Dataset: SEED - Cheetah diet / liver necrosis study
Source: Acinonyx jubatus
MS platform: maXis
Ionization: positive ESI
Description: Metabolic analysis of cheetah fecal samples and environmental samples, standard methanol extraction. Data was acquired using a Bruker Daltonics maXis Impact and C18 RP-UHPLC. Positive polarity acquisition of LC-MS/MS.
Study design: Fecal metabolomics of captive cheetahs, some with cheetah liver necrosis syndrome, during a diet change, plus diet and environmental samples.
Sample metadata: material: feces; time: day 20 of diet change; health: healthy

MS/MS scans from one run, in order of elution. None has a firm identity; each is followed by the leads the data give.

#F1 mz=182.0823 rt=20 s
(91.0547 100) = C7H7+ benzyl/tropylium
(92.0517 17)
(93.0575 20)
(95.0498 51) = C6H7O+ (loss of C3H5NO2)
(107.0491 17) = C7H7O+ hydroxybenzyl
(117.0574 29) = C8H7N+•
(118.0645 40)
(119.0502 53) = C8H7O+ (loss of CH5NO2)
(123.0441 44) = C7H7O2+ (loss of C2H5NO)
(132.0821 20)
(133.0853 15)
(134.0590 21)
(134.0965 18)
(136.0399 17) = C7H6NO2+ (loss of C2H6O)
(136.0766 66) = C8H10NO+ tyrosine immonium
(137.0471 16) = C7H7NO2+•
(138.0549 25) = C7H8NO2+ (loss of C2H4O)
(161.0738 19)
(162.0911 22)
(174.0916 23)
(178.0853 25)
(179.0901 16)
What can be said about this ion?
Likely Tyrosine, NC(Cc1ccc(O)cc1)C(=O)O (C9H11NO3, [M+H]+). Class: Carboxylic acids and derivatives.
Ranked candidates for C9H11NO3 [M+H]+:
- Tyrosine, NC(Cc1ccc(O)cc1)C(=O)O: 0.81
- 3-Hydroxyphenylalanine, NC(Cc1cccc(O)c1)C(=O)O: 0.04
- not listed: 0.15

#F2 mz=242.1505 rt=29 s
(81.0468 3)
(82.0545 3)
(83.0617 13) = C4H7N2+ (loss of C7H13NO3)
(84.0437 3)
(84.0636 2)
(95.0618 2)
(100.0754 3)
(109.0407 3)
(109.0791 2)
(111.0558 100) = C5H7N2O+ (loss of C6H13NO2)
(112.0581 6)
(114.0930 3)
(124.0853 5)
(129.1037 2)
(151.1247 3)
(157.0616 29) = C6H9N2O3+ (loss of C5H11N)
(158.0638 3)
(161.1082 5) = C10H13N2+ (loss of CH7NO3)
(179.1175 8) = C10H15N2O+ (loss of CH5NO2)
(181.1342 5) = C10H17N2O+ (loss of CH3NO2)
(242.1505 2) = C11H20N3O3+ (precursor)
What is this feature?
Likely leuhistin, CC(C)CC(N)C(O)(Cc1c[nH]cn1)C(=O)O (C11H19N3O3, [M+H]+).
Ranked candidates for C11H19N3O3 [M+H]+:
- leuhistin, CC(C)CC(N)C(O)(Cc1c[nH]cn1)C(=O)O: 0.76
- not listed: 0.24

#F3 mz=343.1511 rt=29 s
(84.0812 49) = C5H10N+
(130.0868 32) = C6H12NO2+
(146.0979 16) = C10H12N+ (loss of C5H11NO7)
(148.1131 35) = C10H14N+ (loss of C5H9NO7)
(150.0563 25) = C8H8NO2+ (loss of C7H15NO5)
(158.0822 24) = C7H12NO3+ (loss of C8H11NO4)
(160.0405 16) = C9H6NO2+ (loss of C6H17NO5)
(176.1078 72) = C11H14NO+ (loss of C4H9NO6)
(177.1096 16)
(190.1234 14) = C12H16NO+ (loss of C3H7NO6)
(192.0663 22) = C10H10NO3+ (loss of C5H13NO4)
(200.1071 18) = C13H14NO+ (loss of C2H9NO6)
(202.0873 85) = C12H12NO2+ (loss of C3H11NO5)
(218.1176 22) = C13H16NO2+ (loss of C2H7NO5)
(219.1142 100) = C12H15N2O2+ (loss of C3H8O5)
(220.1137 18)
(237.1255 24) = C12H17N2O3+ (loss of C3H6O4)
(244.0962 47) = C14H14NO3+ (loss of CH9NO4)
(261.1236 60) = C14H17N2O3+ (loss of CH6O4)
(265.1186 40) = C13H17N2O4+ (loss of C2H6O3)
(279.1332 16) = C14H19N2O4+ (loss of CH2O2 + H2O)
(307.1289 18) = C15H19N2O5+ (loss of 2 H2O)
Best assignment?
C15H23N2O7+; most likely C15H22N2O7 as [M+H]+. No structure assigned.
Ranked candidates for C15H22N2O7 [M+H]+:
- NC(CCCCn1c(C(=O)O)ccc1C1OCC(O)C1O)C(=O)O (in silico): 0.13
- not listed: 0.87

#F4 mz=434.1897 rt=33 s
(112.0394 7) = C5H6NO2+
(127.0868 27) = C6H11N2O+
(129.1380 7)
(146.0278 5) = C5H8NO2S+
(151.0872 5) = C8H11N2O+
(159.0590 10) = C6H11N2OS+
(169.0981 54) = C8H13N2O2+
(183.1147 5) = C9H15N2O2+
(201.0706 38)
(235.0585 10)
(240.1710 7) = C12H22N3O2+ (loss of C5H10N2O2S2)
(257.1975 10) = C12H25N4O2+ (loss of C5H7NO2S2)
(272.1416 12) = C15H18N3O2+ (loss of C2H14N2O2S2)
(289.1704 7) = C12H25N4O2S+ (loss of C5H7NO2S)
(306.1307 12) = C12H24N3O2S2+ (loss of C5H8N2O2)
(323.1575 20) = C12H27N4O2S2+ (loss of C5H5NO2)
(324.1611 5)
(347.1572 5) = C14H27N4O2S2+ (loss of C3H5NO2)
(374.1703 10) = C15H28N5O2S2+ (loss of C2H4O2)
(392.1797 17) = C15H30N5O3S2+ (loss of C2H2O)
(416.1790 9) = C17H30N5O3S2+ (loss of H2O)
(434.1892 100) = C17H32N5O4S2+ (precursor)
Annotation?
C17H32N5O4S2+; most likely C17H31N5O4S2 as [M+H]+. No structure assigned. Class: Carboxylic acids and derivatives.

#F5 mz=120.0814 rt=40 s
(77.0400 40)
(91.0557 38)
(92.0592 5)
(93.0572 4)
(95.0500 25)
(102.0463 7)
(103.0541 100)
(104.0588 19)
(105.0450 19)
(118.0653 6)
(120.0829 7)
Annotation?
Ion formula C8H10N+; adduct and structure open. This scan alone may not settle the call.

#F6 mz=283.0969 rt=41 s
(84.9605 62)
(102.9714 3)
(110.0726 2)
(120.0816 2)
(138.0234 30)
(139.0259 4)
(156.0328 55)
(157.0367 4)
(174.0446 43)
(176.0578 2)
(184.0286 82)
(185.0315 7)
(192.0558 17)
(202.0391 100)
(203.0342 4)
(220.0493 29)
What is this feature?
Likely calcium adduct ion: CaC11H19N2O4+.

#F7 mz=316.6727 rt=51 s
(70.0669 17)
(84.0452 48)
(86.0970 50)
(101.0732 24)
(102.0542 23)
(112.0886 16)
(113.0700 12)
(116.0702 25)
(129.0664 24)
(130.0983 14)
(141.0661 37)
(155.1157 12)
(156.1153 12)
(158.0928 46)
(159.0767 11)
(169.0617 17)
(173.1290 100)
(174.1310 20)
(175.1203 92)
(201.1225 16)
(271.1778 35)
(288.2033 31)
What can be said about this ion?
By mass alone: 116.0702 C5H10NO2+, 86.0970 C5H12N+, 84.0452 C4H6NO+.

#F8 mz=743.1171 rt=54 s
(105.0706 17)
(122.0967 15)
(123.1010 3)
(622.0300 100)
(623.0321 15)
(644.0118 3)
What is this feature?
By mass alone: 122.0967 C8H12N+, 105.0706 C8H9+.

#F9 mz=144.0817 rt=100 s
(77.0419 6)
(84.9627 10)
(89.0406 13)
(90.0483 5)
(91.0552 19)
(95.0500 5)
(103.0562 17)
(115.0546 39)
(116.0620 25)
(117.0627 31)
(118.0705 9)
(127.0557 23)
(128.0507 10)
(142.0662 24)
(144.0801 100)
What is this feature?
Ion formula C10H10N+; adduct and structure open.

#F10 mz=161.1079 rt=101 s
(84.9603 3)
(89.0396 2)
(91.0549 4) = C7H7+ (loss of C3H6N2)
(103.0538 2)
(115.0540 17) = C9H7+ (loss of CH6N2)
(116.0580 4)
(117.0694 19) = C9H9+ (loss of CH4N2)
(118.0675 3)
(127.0552 8)
(128.0501 5)
(130.0661 2)
(132.0805 4)
(143.0736 42) = C10H9N+•
(144.0813 100) = C10H10N+ (loss of NH3)
(145.0650 4)
(145.0841 14)
(155.0586 8)
What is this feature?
Likely Tryptamine, NCCc1c[nH]c2ccccc12 (C10H12N2, [M+H]+). Class: Indoles and derivatives.
Ranked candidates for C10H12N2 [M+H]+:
- Tryptamine, NCCc1c[nH]c2ccccc12: 0.83
- not listed: 0.17

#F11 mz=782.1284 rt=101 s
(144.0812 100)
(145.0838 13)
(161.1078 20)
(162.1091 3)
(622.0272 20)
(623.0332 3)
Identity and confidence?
By mass alone: 161.1078 C10H13N2+, 144.0812 C10H10N+.

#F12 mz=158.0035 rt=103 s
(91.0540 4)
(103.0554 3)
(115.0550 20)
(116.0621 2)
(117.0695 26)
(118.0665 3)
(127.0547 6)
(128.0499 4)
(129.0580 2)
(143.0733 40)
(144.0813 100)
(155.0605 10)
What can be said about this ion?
Unknown.

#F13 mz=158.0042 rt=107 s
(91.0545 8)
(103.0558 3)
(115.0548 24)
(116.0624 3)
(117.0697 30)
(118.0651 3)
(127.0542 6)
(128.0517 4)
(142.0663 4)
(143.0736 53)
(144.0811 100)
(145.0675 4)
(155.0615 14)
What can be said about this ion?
No annotation.

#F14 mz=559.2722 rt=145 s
(70.0639 4)
(115.0865 3)
(131.0817 9) = C5H11N2O2+
(141.0672 6) = C6H9N2O2+
(173.0604 6) = C11H9O2+
(185.1607 4)
(187.0738 19) = C8H7N6+
(188.0715 3)
(215.1389 100) = C10H19N2O3+
(216.1453 17)
(228.1012 3)
(229.1051 3)
(243.0957 6)
(244.0962 15)
(256.0893 4)
(281.1196 4)
(299.1302 3)
(317.1446 5)
(327.1408 4)
(345.1433 3)
(541.2584 3)
(542.2675 4)
What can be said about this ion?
C23H39N6O10+; most likely C23H38N6O10 as [M+H]+. No structure assigned.

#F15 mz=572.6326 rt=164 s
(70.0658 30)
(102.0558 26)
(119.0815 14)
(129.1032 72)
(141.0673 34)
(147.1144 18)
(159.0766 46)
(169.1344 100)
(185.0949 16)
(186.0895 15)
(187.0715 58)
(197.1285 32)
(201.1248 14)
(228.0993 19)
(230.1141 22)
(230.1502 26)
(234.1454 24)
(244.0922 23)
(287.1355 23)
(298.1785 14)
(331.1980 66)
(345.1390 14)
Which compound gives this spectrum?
By mass alone: 159.0766 C6H11N2O3+, 129.1032 C6H13N2O+, 119.0815 C4H11N2O2+, 102.0558 C4H8NO2+, 70.0658 C4H8N+.

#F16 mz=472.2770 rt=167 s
(70.0656 5) = C4H8N+
(72.0818 5) = C4H10N+
(114.0931 3)
(136.0754 2)
(143.1185 2)
(159.1134 57) = C7H15N2O2+
(160.1173 7)
(171.1144 3)
(187.1086 100) = C8H15N2O3+
(188.1113 12)
(286.1760 5) = C13H24N3O4+ (loss of C8H14N2O3)
What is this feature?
Tentative composition C21H38N5O7+.

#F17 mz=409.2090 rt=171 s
(86.0973 52) = C5H12N+
(87.0549 8) = C3H7N2O+
(98.0236 12) = C4H4NO2+
(110.0725 6) = C5H8N3+
(120.0810 21) = C8H10N+
(129.1021 7) = C6H13N2O+
(136.0756 40) = C8H10NO+
(138.0920 18) = C8H12NO+
(141.1020 26) = C7H13N2O+
(142.1053 13)
(146.0588 8)
(155.1179 68) = C8H15N2O+
(165.0547 28) = C9H9O3+
(166.0891 15)
(182.0807 36)
(183.1142 32) = C9H15N2O2+
(184.1151 11)
(200.1408 100) = C9H18N3O2+
(201.1431 12)
(204.0635 14)
(288.2057 8)
(333.1455 10) = C17H21N2O5+ (loss of C2H8N2O)
Annotation?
Tentatively Asn-Leu-Tyr, CC(C)CC(NC(=O)C(N)CC(N)=O)C(=O)NC(Cc1ccc(O)cc1)C(=O)O or a related isomer (C19H28N4O6, [M+H]+). Class: Polypeptides.
Ranked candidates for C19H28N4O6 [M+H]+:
- Asn-Leu-Tyr, CC(C)CC(NC(=O)C(N)CC(N)=O)C(=O)NC(Cc1ccc(O)cc1)C(=O)O: 0.42
- Asn-Ile-Tyr, CCC(C)C(NC(=O)C(N)CC(N)=O)C(=O)NC(Cc1ccc(O)cc1)C(=O)O: 0.10
- not listed: 0.48

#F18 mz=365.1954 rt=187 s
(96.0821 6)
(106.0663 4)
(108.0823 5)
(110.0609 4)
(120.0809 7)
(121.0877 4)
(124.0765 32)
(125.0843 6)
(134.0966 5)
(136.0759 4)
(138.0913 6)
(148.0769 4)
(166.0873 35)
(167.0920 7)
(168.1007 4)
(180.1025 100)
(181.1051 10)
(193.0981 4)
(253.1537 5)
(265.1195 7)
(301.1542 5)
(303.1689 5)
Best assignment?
By mass alone: 134.0966 C9H12N+, 124.0765 C7H10NO+, 120.0809 C8H10N+, 96.0821 C6H10N+.

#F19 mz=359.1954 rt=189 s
(70.0657 20) = C4H8N+
(86.0977 100) = C5H12N+
(120.0822 14) = C8H10N+
(124.0750 23)
(129.1024 15) = C6H13N2O+
(140.0831 14)
(141.1029 17) = C7H13N2O+
(155.1182 19) = C8H15N2O+
(158.0931 21)
(166.0870 53) = C9H12NO2+ (loss of C9H16NNaO2)
(175.1211 50) = C9H16N2Na+ (loss of C9H12O4)
(180.1028 99) = C10H14NO2+ (loss of C8H14NNaO2)
(181.1034 15)
(183.1141 19)
(187.1469 13)
(188.0718 32) = C11H10NO2+ (loss of C7H18NNaO2)
(199.1808 30) = C11H23N2O+ (loss of C7H5NaO3)
(200.1400 32)
(253.1184 13) = C12H17N2O4+ (loss of C6H11Na)
(255.1457 66)
(256.1501 13)
(272.1698 26)
Which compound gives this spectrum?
Tentative composition C18H28N2NaO4+. This spectrum alone may not be enough to confirm it.

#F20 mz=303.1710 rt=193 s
(70.0639 7)
(86.0979 10)
(96.0772 6)
(103.0559 4)
(110.0721 5)
(111.0720 4)
(120.0818 22) = C8H10N+ (loss of C9H13NO3)
(121.0883 6)
(124.0762 40) = C7H10NO+ (loss of C10H13NO2)
(125.0806 11)
(132.0842 4)
(134.0990 6)
(136.0762 6) = C8H10NO+ (loss of C9H13NO2)
(138.0912 17) = C8H12NO+ (loss of C9H11NO2)
(144.0435 4)
(147.1125 11) = C6H15N2O2+ (loss of C11H8O)
(159.0906 11)
(162.0923 8) = C10H12NO+ (loss of C7H11NO2)
(180.1027 100) = C10H14NO2+ (loss of C7H9NO)
(181.1037 7)
(188.0705 5) = C11H10NO2+ (loss of C6H13NO)
(201.1221 5)
Best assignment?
Tentative composition C17H23N2O3+.

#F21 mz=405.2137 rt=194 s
(72.0817 11) = C4H10N+
(84.0829 3)
(86.0959 9) = C5H12N+
(128.1076 14) = C7H14NO+
(130.0640 8)
(132.0816 4) = C9H10N+
(136.0761 3)
(144.0829 6)
(146.0609 18) = C9H8NO+
(147.0628 3)
(155.1195 4)
(159.0913 18) = C10H11N2+
(173.1296 25) = C8H17N2O2+
(180.1031 7) = C10H14NO2+
(188.0709 100) = C11H10NO2+
(189.0738 13)
(201.1225 7)
(205.0982 34) = C11H13N2O2+
(206.1022 4)
(245.0936 5) = C13H13N2O3+ (loss of C7H16N2O2)
(306.1466 16) = C15H20N3O4+ (loss of C5H9NO)
(307.1462 4)
What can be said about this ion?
[M+H]+ of C20H28N4O5; probably CC(C)C(N)C(=O)NC(C(=O)NC(Cc1c[nH]c2ccccc12)C(=O)O)C(C)O or a near isomer. Class: Polypeptides.
Ranked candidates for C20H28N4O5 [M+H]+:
- CC(C)C(N)C(=O)NC(C(=O)NC(Cc1c[nH]c2ccccc12)C(=O)O)C(C)O: 0.73
- not listed: 0.27

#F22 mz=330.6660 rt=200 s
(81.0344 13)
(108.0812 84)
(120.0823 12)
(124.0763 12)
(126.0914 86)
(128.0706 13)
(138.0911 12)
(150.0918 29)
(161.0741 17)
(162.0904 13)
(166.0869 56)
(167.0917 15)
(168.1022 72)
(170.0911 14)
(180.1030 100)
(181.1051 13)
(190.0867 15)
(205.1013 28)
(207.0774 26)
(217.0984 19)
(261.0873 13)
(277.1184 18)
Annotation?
By mass alone: 108.0812 C7H10N+, 81.0344 C5H5O+.
